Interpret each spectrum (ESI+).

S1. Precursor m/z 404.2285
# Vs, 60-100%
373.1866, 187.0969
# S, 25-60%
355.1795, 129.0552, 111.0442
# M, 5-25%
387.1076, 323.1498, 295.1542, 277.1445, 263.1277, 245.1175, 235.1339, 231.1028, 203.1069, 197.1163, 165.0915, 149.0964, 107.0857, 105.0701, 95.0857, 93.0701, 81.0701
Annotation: By mass alone: 165.0915 C10H13O2+, 149.0964 C10H13O+, 129.0552 C6H9O3+, 111.0442 C6H7O2+, 107.0857 C8H11+, 105.0701 C8H9+, 95.0857 C7H11+, 93.0701 C7H9+, 81.0701 C6H9+. No formula scored well. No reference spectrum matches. tR 9.0 min.

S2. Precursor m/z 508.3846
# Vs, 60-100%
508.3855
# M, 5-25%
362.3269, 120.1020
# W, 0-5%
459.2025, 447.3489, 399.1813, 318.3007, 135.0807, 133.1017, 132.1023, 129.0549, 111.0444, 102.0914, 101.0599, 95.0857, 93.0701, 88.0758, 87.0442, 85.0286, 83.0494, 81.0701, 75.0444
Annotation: By mass alone: 135.0807 C9H11O+, 133.1017 C10H13+, 132.1023 C6H14NO2+, 129.0549 C6H9O3+, 120.1020 C5H14NO2+, 111.0444 C6H7O2+, 102.0914 C5H12NO+, 101.0599 C5H9O2+, 95.0857 C7H11+, 93.0701 C7H9+, 88.0758 C4H10NO+, 87.0442 C4H7O2+, 85.0286 C4H5O2+, 83.0494 C5H7O+, 81.0701 C6H9+, 75.0444 C3H7O2+. No formula scored well. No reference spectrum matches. tR 9.0 min.

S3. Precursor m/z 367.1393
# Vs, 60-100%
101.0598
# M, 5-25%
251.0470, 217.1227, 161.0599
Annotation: By mass alone: 101.0598 C5H9O2+. No formula scored well. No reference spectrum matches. tR 9.0 min.

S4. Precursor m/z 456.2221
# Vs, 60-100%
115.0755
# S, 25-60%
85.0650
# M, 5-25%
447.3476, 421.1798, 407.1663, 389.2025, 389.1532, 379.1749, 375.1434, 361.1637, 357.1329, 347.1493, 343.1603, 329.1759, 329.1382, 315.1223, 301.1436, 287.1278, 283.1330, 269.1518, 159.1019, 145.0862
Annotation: By mass alone: 159.1019 C8H15O3+, 145.0862 C7H13O3+, 115.0755 C6H11O2+, 85.0650 C5H9O+. No formula scored well. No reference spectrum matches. tR 9.0 min.

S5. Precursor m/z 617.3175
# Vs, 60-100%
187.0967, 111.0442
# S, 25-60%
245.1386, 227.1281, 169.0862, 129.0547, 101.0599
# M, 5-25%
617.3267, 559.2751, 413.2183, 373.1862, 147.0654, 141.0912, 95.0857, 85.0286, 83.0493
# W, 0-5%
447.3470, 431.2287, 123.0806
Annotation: By mass alone: 147.0654 C6H11O4+, 141.0912 C8H13O2+, 129.0547 C6H9O3+, 111.0442 C6H7O2+, 101.0599 C5H9O2+, 95.0857 C7H11+, 85.0286 C4H5O2+, 83.0493 C5H7O+. No formula scored well. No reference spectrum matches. tR 9.0 min.

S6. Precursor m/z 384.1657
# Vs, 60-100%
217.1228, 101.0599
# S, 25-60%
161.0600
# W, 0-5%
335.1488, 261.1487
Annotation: By mass alone: 101.0599 C5H9O2+. No formula scored well. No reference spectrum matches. tR 9.0 min.

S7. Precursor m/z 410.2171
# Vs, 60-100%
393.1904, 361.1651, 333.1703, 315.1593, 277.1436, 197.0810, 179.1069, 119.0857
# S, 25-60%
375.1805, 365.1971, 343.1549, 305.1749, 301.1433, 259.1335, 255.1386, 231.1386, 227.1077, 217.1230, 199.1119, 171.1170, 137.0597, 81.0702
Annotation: By mass alone: 171.1170 C13H15+, 119.0857 C9H11+, 81.0702 C6H9+. No formula scored well. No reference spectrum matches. tR 9.1 min.

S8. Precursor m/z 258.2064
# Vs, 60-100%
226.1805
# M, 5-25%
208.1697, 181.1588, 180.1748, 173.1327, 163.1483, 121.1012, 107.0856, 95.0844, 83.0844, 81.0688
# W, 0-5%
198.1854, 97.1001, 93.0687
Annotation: No formula scored well. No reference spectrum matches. tR 9.1 min.

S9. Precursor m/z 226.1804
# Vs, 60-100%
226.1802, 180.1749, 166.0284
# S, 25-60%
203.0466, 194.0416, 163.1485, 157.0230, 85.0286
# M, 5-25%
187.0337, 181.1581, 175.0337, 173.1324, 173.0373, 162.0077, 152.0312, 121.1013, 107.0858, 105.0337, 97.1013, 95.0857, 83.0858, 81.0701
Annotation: By mass alone: 163.1485 C12H19+, 121.1013 C9H13+, 107.0858 C8H11+, 97.1013 C7H13+, 95.0857 C7H11+, 85.0286 C4H5O2+, 83.0858 C6H11+, 81.0701 C6H9+. No formula scored well. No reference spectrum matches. tR 9.1 min.

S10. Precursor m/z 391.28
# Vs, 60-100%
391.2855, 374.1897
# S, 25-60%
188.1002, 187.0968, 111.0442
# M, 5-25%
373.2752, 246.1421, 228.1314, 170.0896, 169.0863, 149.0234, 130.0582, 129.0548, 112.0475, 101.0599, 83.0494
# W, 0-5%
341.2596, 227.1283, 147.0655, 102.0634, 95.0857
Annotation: By mass alone: 169.0863 C9H13O3+, 129.0548 C6H9O3+, 111.0442 C6H7O2+, 101.0599 C5H9O2+, 83.0494 C5H7O+. No formula scored well. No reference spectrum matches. tR 9.1 min.

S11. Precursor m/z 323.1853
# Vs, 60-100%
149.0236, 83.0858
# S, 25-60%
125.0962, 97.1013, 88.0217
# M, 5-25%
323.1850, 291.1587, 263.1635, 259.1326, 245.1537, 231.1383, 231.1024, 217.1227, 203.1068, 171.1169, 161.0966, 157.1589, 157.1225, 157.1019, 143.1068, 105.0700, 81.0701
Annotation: By mass alone: 171.1169 C13H15+, 157.1589 C10H21O+, 157.1225 C9H17O2+, 157.1019 C12H13+, 143.1068 C8H15O2+, 125.0962 C8H13O+, 105.0700 C8H9+, 97.1013 C7H13+, 83.0858 C6H11+, 81.0701 C6H9+. No formula scored well. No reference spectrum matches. tR 9.1 min.

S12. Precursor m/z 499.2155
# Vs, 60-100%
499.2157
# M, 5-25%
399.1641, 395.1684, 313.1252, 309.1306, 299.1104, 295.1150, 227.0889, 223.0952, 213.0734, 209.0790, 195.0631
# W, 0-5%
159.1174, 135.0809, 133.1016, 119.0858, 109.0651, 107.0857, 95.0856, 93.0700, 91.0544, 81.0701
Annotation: By mass alone: 159.1174 C12H15+, 135.0809 C9H11O+, 133.1016 C10H13+, 119.0858 C9H11+, 109.0651 C7H9O+, 107.0857 C8H11+, 95.0856 C7H11+, 93.0700 C7H9+, 91.0544 C7H7+, 81.0701 C6H9+. No formula scored well. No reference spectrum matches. tR 9.1 min.

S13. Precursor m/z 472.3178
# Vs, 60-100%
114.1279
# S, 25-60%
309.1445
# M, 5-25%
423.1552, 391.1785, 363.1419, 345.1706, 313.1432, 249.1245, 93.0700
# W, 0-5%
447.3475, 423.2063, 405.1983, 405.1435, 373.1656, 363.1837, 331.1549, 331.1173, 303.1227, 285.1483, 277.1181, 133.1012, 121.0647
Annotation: By mass alone: 114.1279 C7H16N+, 93.0700 C7H9+. No formula scored well. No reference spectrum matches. tR 9.1 min.

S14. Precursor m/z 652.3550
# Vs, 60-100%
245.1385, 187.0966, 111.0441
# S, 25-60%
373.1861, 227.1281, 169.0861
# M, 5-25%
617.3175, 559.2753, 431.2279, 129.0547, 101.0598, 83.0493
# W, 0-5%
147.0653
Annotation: By mass alone: 129.0547 C6H9O3+, 111.0441 C6H7O2+, 101.0598 C5H9O2+, 83.0493 C5H7O+. No formula scored well. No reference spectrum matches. tR 9.1 min.

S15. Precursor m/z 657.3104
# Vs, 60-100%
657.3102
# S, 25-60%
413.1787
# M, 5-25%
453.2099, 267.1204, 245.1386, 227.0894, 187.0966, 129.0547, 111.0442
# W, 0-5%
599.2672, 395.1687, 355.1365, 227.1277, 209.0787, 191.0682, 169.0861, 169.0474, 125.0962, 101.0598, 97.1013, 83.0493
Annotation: By mass alone: 129.0547 C6H9O3+, 125.0962 C8H13O+, 111.0442 C6H7O2+, 101.0598 C5H9O2+, 97.1013 C7H13+. No formula scored well. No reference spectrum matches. tR 9.1 min.

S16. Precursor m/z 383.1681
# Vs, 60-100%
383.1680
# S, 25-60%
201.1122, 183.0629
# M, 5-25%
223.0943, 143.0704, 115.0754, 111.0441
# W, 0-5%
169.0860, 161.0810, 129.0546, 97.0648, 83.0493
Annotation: By mass alone: 161.0810 C7H13O4+, 143.0704 C7H11O3+, 129.0546 C6H9O3+, 115.0754 C6H11O2+, 111.0441 C6H7O2+. No formula scored well. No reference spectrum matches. tR 9.2 min.

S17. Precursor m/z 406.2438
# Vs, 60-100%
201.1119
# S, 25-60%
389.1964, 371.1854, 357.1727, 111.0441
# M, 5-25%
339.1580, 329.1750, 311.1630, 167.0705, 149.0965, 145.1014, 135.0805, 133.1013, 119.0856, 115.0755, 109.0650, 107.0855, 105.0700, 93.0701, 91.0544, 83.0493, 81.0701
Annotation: By mass alone: 149.0965 C10H13O+, 145.1014 C11H13+, 135.0805 C9H11O+, 133.1013 C10H13+, 119.0856 C9H11+, 115.0755 C6H11O2+, 111.0441 C6H7O2+, 109.0650 C7H9O+, 107.0855 C8H11+, 105.0700 C8H9+, 93.0701 C7H9+, 91.0544 C7H7+, 83.0493 C5H7O+, 81.0701 C6H9+. Often a marker: 91.0544 (benzyl or tropylium); isomers are possible. No formula scored well. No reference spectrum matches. tR 9.2 min.

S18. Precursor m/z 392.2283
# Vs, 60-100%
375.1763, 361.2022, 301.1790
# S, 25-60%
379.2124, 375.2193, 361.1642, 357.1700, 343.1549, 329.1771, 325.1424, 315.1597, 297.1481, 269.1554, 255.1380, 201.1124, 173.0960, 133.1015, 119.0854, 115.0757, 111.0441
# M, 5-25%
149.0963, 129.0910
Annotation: By mass alone: 149.0963 C10H13O+, 133.1015 C10H13+, 129.0910 C7H13O2+, 119.0854 C9H11+, 115.0757 C6H11O2+, 111.0441 C6H7O2+. No formula scored well. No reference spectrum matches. tR 9.2 min.

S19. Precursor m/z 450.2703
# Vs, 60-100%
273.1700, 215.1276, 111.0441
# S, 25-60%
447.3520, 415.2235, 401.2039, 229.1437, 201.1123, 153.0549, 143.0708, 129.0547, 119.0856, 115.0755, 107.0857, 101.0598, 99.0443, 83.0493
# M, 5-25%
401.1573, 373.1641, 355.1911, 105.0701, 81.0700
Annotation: By mass alone: 153.0549 C8H9O3+, 143.0708 C7H11O3+, 129.0547 C6H9O3+, 119.0856 C9H11+, 115.0755 C6H11O2+, 111.0441 C6H7O2+, 107.0857 C8H11+, 105.0701 C8H9+, 101.0598 C5H9O2+, 99.0443 C5H7O2+, 83.0493 C5H7O+, 81.0700 C6H9+. No formula scored well. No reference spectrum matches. tR 9.2 min.

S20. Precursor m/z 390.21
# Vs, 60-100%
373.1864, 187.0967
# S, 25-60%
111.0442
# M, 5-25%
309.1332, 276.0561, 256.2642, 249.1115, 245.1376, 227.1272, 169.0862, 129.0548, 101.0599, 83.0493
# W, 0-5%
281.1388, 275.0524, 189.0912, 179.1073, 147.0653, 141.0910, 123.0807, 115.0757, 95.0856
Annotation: By mass alone: 129.0548 C6H9O3+, 111.0442 C6H7O2+, 101.0599 C5H9O2+, 83.0493 C5H7O+. No formula scored well. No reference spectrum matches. tR 9.2 min.

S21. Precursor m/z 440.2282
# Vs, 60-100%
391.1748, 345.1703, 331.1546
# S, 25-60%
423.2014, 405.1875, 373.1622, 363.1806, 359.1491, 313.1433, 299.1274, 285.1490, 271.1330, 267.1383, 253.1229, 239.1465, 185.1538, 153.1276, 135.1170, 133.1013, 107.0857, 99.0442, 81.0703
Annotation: By mass alone: 153.1276 C10H17O+, 135.1170 C10H15+, 133.1013 C10H13+, 107.0857 C8H11+, 99.0442 C5H7O2+, 81.0703 C6H9+. No formula scored well. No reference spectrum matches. tR 9.2 min.

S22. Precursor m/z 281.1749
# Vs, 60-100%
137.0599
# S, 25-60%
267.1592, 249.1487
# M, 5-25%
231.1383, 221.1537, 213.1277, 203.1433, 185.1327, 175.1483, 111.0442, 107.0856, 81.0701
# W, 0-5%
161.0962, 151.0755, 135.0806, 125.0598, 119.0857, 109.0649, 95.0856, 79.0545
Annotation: By mass alone: 111.0442 C6H7O2+, 107.0856 C8H11+, 81.0701 C6H9+. No formula scored well. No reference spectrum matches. tR 9.2 min.

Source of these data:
Source given for the study: environmental samples
Acquired on: Q Exactive
This injection: extract: solid-phase extraction (PPL); setting: coral reef, Moorea; material: reef seawater dissolved organic matter (PPL extract)
Data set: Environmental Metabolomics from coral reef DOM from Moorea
